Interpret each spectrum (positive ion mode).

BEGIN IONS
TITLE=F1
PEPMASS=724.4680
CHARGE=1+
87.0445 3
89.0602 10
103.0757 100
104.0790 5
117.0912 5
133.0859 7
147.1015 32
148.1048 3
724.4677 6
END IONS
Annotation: Tentatively COCCOCCOCCOCCOCCOCCOCCOCCOCCOCCOCCOCCOCCOCCOCCOC (C32H66O16, [M+NH4]+). Class: Organooxygen compounds. Retention time: 3.3 min.
Peak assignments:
m/z 89.0602 C4H9O2+
m/z 103.0757 C5H11O2+
m/z 117.0912 C6H13O2+
m/z 147.1015 C7H15O3+
m/z 724.4677 C32H70NO16+ (precursor)
Candidates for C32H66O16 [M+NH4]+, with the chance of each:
COCCOCCOCCOCCOCCOCCOCCOCCOCCOCCOCCOCCOCCOCCOCCOC 0.67
not listed 0.33

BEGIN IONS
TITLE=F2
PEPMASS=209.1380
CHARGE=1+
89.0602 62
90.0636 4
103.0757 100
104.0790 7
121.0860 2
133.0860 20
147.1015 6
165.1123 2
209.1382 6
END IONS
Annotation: Tentatively COCCOCCOCCOCCO or a related isomer (C9H20O5, [M+H]+). Class: Organooxygen compounds. Retention time: 3.4 min.
Peak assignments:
m/z 89.0602 C4H9O2+ (C5H12O3 lost)
m/z 103.0757 C5H11O2+ (C4H10O3 lost)
m/z 147.1015 C7H15O3+ (C2H6O2 lost)
m/z 209.1382 C9H21O5+ (precursor)
Candidates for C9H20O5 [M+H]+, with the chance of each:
COCCOCCOCCOCCO 0.50
not listed 0.50

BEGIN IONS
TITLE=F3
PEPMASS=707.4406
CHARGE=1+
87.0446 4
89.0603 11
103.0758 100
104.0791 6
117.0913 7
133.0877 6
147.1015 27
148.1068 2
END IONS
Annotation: Best ion formula, uncertain: C32H67O16+. Retention time: 3.4 min.
Peak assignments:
m/z 89.0603 C4H9O2+
m/z 103.0758 C5H11O2+
m/z 117.0913 C6H13O2+
m/z 147.1015 C7H15O3+
Candidates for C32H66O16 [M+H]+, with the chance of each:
COCCOCCOCCOCCOCCOCCOCCOCCOCCOCCOCCOCCOCCOCCOCCOC 0.46
not listed 0.54

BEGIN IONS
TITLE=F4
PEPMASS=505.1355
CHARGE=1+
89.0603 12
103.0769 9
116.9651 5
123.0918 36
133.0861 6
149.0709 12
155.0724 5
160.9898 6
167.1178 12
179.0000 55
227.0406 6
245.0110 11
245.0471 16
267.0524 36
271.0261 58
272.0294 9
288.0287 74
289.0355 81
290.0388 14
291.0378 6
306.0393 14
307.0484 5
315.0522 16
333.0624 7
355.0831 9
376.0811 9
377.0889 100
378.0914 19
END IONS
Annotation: Small ions: 123.0918 C7H11N2+, 89.0603 C4H9O2+. No formula scored well. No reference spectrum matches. Retention time: 3.4 min.

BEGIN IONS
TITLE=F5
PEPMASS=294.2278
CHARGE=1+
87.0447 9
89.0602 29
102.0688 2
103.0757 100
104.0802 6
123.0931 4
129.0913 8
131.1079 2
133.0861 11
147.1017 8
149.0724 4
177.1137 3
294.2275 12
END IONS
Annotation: Best ion formula, uncertain: C14H32NO5+. Retention time: 3.4 min.
Peak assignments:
m/z 87.0447 C4H7O2+
m/z 89.0602 C4H9O2+
m/z 103.0757 C5H11O2+ (C9H21NO3 lost)
m/z 129.0913 C7H13O2+ (C7H19NO3 lost)
m/z 147.1017 C7H15O3+ (C7H17NO2 lost)
m/z 294.2275 C14H32NO5+ (precursor)

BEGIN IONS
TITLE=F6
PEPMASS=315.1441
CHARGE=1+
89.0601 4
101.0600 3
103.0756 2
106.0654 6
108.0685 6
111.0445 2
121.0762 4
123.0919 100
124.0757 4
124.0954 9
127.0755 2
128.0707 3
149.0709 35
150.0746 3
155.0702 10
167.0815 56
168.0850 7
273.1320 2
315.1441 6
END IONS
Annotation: Best ion formula, uncertain: C15H23O7+. Another ion of the same compound would help confirm this. Some main peaks are unassigned, so the spectrum may be mixed. Retention time: 3.4 min.

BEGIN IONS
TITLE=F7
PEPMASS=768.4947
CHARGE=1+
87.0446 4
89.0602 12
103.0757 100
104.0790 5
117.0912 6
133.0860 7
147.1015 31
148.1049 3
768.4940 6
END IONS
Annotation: Tentatively COCCOCCOCCOCCOCCOCCOCCOCCOCCOCCOCCOCCOCCOCCOCCOCCOC (C34H70O17, [M+NH4]+). Class: Organooxygen compounds. Retention time: 3.4 min.
Peak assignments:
m/z 89.0602 C4H9O2+
m/z 103.0757 C5H11O2+
m/z 117.0912 C6H13O2+
m/z 147.1015 C7H15O3+
m/z 768.4940 C34H74NO17+ (precursor)
Candidates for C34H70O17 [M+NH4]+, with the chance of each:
COCCOCCOCCOCCOCCOCCOCCOCCOCCOCCOCCOCCOCCOCCOCCOCCOC 0.64
not listed 0.36

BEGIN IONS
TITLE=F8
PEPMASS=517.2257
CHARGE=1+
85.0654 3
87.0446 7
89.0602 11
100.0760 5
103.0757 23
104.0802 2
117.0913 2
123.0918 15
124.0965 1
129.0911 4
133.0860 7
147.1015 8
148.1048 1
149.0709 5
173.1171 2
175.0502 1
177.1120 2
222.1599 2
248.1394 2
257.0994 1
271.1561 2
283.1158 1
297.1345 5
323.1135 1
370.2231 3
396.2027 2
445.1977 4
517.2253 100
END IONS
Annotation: Small ions: 123.0918 C7H11N2+, 117.0913 C6H13O2+, 103.0757 C5H11O2+, 100.0760 C5H10NO+, 89.0602 C4H9O2+, 87.0446 C4H7O2+, 85.0654 C5H9O+. No formula scored well. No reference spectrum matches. Retention time: 3.4 min.

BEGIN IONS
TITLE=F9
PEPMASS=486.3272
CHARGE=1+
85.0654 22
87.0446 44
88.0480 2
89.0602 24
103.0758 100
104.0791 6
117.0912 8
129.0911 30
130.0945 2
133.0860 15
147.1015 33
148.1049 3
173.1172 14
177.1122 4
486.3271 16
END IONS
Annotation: Tentatively C=CCOCCOCCOCCOCCOCCOCCOCCOCCOCCOC (C22H44O10, [M+NH4]+). Class: Organooxygen compounds. Retention time: 3.4 min.
Peak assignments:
m/z 85.0654 C5H9O+
m/z 87.0446 C4H7O2+
m/z 89.0602 C4H9O2+
m/z 103.0758 C5H11O2+
m/z 117.0912 C6H13O2+
m/z 129.0911 C7H13O2+
m/z 147.1015 C7H15O3+
m/z 173.1172 C9H17O3+
m/z 177.1122 C8H17O4+
m/z 486.3271 C22H48NO10+ (precursor)
Candidates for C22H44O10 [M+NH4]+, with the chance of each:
C=CCOCCOCCOCCOCCOCCOCCOCCOCCOCCOC 0.61
not listed 0.39

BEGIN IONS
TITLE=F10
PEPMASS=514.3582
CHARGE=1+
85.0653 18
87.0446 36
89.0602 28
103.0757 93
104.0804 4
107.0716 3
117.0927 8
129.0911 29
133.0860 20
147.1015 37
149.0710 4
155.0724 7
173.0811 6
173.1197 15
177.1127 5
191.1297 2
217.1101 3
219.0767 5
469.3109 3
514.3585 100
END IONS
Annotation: Small ions: 103.0757 C5H11O2+, 89.0602 C4H9O2+, 87.0446 C4H7O2+, 85.0653 C5H9O+. No formula scored well. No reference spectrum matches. Retention time: 3.4 min.

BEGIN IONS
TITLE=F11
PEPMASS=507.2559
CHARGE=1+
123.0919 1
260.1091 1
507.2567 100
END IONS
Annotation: The ion is C22H44KO10+. Another ion of the same compound would help confirm this. Retention time: 3.4 min.

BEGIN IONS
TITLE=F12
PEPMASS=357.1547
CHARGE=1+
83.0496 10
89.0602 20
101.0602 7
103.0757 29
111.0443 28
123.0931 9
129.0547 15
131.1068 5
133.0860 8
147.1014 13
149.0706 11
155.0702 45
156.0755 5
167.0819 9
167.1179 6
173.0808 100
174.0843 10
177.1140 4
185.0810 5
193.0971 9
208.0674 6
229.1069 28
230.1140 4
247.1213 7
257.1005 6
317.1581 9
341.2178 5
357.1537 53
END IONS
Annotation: Best ion formula, uncertain: C17H25O8+. Retention time: 3.5 min.
Peak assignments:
m/z 83.0496 C5H7O+
m/z 89.0602 C4H9O2+
m/z 101.0602 C5H9O2+
m/z 103.0757 C5H11O2+
m/z 111.0443 C6H7O2+
m/z 129.0547 C6H9O3+
m/z 131.1068 C7H15O2+
m/z 147.1014 C7H15O3+
m/z 173.0808 C8H13O4+ (C9H12O4 lost)
m/z 185.0810 C9H13O4+ (C8H12O4 lost)
m/z 229.1069 C11H17O5+ (C6H8O3 lost)
m/z 357.1537 C17H25O8+ (precursor)

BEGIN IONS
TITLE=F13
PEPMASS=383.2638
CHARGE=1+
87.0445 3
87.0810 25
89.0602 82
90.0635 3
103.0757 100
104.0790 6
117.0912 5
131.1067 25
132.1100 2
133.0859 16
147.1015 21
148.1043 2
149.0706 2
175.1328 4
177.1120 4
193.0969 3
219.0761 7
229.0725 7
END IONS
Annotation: Tentatively CCCOCCOCCOCCOCCOCCOCCOCCOC (C18H38O8, [M+H]+). Class: Organooxygen compounds. Retention time: 3.5 min.
Peak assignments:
m/z 87.0810 C5H11O+
m/z 89.0602 C4H9O2+
m/z 103.0757 C5H11O2+
m/z 117.0912 C6H13O2+
m/z 131.1067 C7H15O2+
m/z 147.1015 C7H15O3+
m/z 175.1328 C9H19O3+
m/z 177.1120 C8H17O4+
Candidates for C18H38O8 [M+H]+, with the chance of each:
CCCOCCOCCOCCOCCOCCOCCOCCOC 0.52
COCCOCCOCCOCCOCCOCCOCCOC(C)C 0.13
not listed 0.35

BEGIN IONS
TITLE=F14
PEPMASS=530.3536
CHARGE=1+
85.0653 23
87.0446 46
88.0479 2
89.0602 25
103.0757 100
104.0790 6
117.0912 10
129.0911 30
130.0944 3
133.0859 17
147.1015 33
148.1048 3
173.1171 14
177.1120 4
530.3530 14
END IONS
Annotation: Tentatively C=CCOCCOCCOCCOCCOCCOCCOCCOCCOCCOCCOC (C24H48O11, [M+NH4]+). Class: Organooxygen compounds. Retention time: 3.5 min.
Peak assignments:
m/z 85.0653 C5H9O+
m/z 87.0446 C4H7O2+
m/z 89.0602 C4H9O2+
m/z 103.0757 C5H11O2+
m/z 117.0912 C6H13O2+
m/z 129.0911 C7H13O2+
m/z 147.1015 C7H15O3+
m/z 173.1171 C9H17O3+
m/z 177.1120 C8H17O4+
m/z 530.3530 C24H52NO11+ (precursor)
Candidates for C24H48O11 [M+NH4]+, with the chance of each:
C=CCOCCOCCOCCOCCOCCOCCOCCOCCOCCOCCOC 0.53
C=COCCCOCCOCCOCCOCCOCCOCCOCCOCCOCCOC 0.03
not listed 0.44

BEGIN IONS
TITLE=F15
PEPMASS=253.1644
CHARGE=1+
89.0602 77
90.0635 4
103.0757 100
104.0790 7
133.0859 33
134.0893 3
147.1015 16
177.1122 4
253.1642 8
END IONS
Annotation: [M+H]+ of C11H24O6; probably 2,5,8,11,14-Pentaoxahexadecan-16-ol, COCCOCCOCCOCCOCCO or a near isomer. Class: Organooxygen compounds. Retention time: 3.5 min.
Peak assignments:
m/z 89.0602 C4H9O2+ (C7H16O4 lost)
m/z 103.0757 C5H11O2+ (C6H14O4 lost)
m/z 147.1015 C7H15O3+ (C4H10O3 lost)
m/z 253.1642 C11H25O6+ (precursor)
Candidates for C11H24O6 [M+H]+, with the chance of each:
2,5,8,11,14-Pentaoxahexadecan-16-ol, COCCOCCOCCOCCOCCO 0.48
not listed 0.52

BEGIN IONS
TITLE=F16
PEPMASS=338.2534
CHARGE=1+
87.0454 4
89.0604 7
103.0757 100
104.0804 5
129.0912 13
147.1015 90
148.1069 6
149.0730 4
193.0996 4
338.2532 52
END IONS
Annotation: Best ion formula, uncertain: C16H36NO6+. Retention time: 3.5 min.
Peak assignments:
m/z 89.0604 C4H9O2+
m/z 103.0757 C5H11O2+
m/z 129.0912 C7H13O2+
m/z 147.1015 C7H15O3+ (C9H21NO3 lost)
m/z 338.2532 C16H36NO6+ (precursor)

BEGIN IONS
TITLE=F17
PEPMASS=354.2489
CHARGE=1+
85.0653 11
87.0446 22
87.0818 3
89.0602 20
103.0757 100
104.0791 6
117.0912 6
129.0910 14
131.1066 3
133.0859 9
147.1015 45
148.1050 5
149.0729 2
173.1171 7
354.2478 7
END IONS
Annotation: C16H36NO7+; most likely C16H32O7 as [M+NH4]+. No structure assigned. Class: Organooxygen compounds. Retention time: 3.5 min.
Peak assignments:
m/z 85.0653 C5H9O+
m/z 87.0446 C4H7O2+
m/z 89.0602 C4H9O2+
m/z 103.0757 C5H11O2+
m/z 117.0912 C6H13O2+
m/z 129.0910 C7H13O2+
m/z 147.1015 C7H15O3+
m/z 173.1171 C9H17O3+ (C7H19NO4 lost)
m/z 354.2478 C16H36NO7+ (precursor)

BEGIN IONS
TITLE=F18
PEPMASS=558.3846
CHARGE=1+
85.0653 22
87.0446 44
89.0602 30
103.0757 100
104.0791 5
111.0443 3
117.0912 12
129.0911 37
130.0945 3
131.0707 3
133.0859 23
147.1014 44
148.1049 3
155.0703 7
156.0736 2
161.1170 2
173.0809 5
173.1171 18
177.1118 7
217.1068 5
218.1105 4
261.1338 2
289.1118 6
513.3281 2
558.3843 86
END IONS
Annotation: C26H56NO11+; most likely C26H52O11 as [M+NH4]+. No structure assigned. Retention time: 3.5 min.
Peak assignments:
m/z 85.0653 C5H9O+
m/z 87.0446 C4H7O2+
m/z 89.0602 C4H9O2+
m/z 103.0757 C5H11O2+
m/z 117.0912 C6H13O2+
m/z 129.0911 C7H13O2+
m/z 147.1014 C7H15O3+
m/z 173.0809 C8H13O4+
m/z 173.1171 C9H17O3+
m/z 177.1118 C8H17O4+
m/z 217.1068 C10H17O5+
m/z 558.3843 C26H56NO11+ (precursor)
Candidates, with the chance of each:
COCCOCCOCCOCCOCCOCCOCCOCCOCCCCC(=O)OC(C)(C)C as [M+NH4]+ (in silico) 0.08
CCCNCCOCCOCCOCCOCCOCCOCCOCCOCCOCCOCCOC as [M+H]+ 0.07
COCCOCCOCCOCCOCCOCCOCCOCCOC(C)C(=O)OC(C)CC(C)C as [M+NH4]+ 0.03
not listed 0.82

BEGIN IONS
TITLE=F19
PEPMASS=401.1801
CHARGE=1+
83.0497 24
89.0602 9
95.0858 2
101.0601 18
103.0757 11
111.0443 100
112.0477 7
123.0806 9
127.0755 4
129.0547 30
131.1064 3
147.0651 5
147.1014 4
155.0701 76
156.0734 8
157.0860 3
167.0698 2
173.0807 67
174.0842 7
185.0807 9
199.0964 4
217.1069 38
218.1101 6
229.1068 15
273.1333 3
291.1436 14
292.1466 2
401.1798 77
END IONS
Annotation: Probably not a sample metabolite as such: magnesium adduct ion, MgC13H33N2O8S+. Retention time: 3.5 min.

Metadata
Species: Homo sapiens
Mass spectrometer: Q Exactive
Preparation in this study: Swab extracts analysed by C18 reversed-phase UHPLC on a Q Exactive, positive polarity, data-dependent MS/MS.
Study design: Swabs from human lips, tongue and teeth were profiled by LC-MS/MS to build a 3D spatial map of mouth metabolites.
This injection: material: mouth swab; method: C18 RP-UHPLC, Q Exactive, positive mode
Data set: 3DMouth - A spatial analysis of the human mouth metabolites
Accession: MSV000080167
